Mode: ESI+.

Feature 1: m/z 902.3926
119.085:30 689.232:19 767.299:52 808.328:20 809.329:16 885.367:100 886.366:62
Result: Mass differences fit NH3 to 885.367. Low-mass fragments fit 119.085 C9H11+. Formula: undetermined. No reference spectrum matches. Retention 578 s.

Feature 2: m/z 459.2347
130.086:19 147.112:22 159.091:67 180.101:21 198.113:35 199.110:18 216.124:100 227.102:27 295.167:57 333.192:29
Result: Low-mass fragments fit 159.091 C10H11N2+, 130.086 C6H12NO2+. Possible markers: 159.091 (tryptophan immonium). Formula: undetermined. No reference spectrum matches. Retention 197 s.

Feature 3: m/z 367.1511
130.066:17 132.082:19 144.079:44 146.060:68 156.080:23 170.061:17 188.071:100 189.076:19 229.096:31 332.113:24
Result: [M+H]+ of C17H22N2O7, probably 1-beta-D-Glucopyranosyl-L-tryptophan, NC(Cc1cn(C2OC(CO)C(O)C(O)C2O)c2ccccc12)C(=O)O. Likely class: Nucleoside and nucleotide analogues. Retention 64 s.
Possible structures for C17H22N2O7 [M+H]+ (probability): 0.71 1-beta-D-Glucopyranosyl-L-tryptophan, NC(Cc1cn(C2OC(CO)C(O)C(O)C2O)c2ccccc12)C(=O)O; 0.09 Tryptophan 2-C-mannoside, NC(Cc1c(C2OC(CO)C(O)C(O)C2O)[nH]c2ccccc12)C(=O)O; 0.20 none of these
Assigned peaks: 332.113 = C17H18NO6+ (loss of H2O + NH3); 229.096 = C13H13N2O2+; 188.071 = C11H10NO2+; 156.080 = C11H10N+; 146.060 = C9H8NO+; 130.066 = C9H8N+ indolylmethyl (quinolinium)

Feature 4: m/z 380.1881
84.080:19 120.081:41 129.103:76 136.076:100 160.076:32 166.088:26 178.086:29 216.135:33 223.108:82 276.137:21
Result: Low-mass fragments fit 136.076 C8H10NO+, 129.103 C6H13N2O+, 120.081 C8H10N+, 84.080 C5H10N+. Possible markers: 136.076 (tyrosine immonium), 120.081 (phenylalanine immonium), 84.080 (lysine or pipecolate immonium). Formula: undetermined. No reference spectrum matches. Retention 176 s.

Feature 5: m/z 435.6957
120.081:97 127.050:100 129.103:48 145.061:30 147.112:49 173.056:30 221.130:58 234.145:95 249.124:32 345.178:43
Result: Low-mass fragments fit 173.056 C6H9N2O4+, 147.112 C6H15N2O2+, 145.061 C5H9N2O3+, 129.103 C6H13N2O+, 127.050 C5H7N2O2+, 120.081 C8H10N+. Possible markers: 120.081 (phenylalanine immonium). Formula: undetermined. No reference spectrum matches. Retention 60 s.

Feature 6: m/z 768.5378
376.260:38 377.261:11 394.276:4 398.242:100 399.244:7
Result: Tentatively CC(C)(C)C(=O)Nc1cc(NC(=O)C(C)(C)C)cc(NC(=O)C(C)(C)C)c1 (C21H33N3O3, [2M+NH4]+). This ion alone may not settle the call. Retention 369 s.
Assigned peaks: 394.276 = C15H36N7O5+; 376.260 = C21H34N3O3+

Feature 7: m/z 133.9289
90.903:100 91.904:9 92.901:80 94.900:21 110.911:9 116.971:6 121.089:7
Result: Reads as inorganic or metal-containing ion. Retention 793 s.

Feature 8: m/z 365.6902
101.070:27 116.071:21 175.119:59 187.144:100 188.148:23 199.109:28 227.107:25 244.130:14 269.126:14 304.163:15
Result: Low-mass fragments fit 116.071 C5H10NO2+, 101.070 C4H9N2O+. Formula: undetermined. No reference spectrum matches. Retention 104 s.

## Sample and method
Species: Homo sapiens
MS platform: maXis
Clinical group: HIV+, Lifetime MDD
Material: blood plasma
Mdd onset: Before HIV
Title: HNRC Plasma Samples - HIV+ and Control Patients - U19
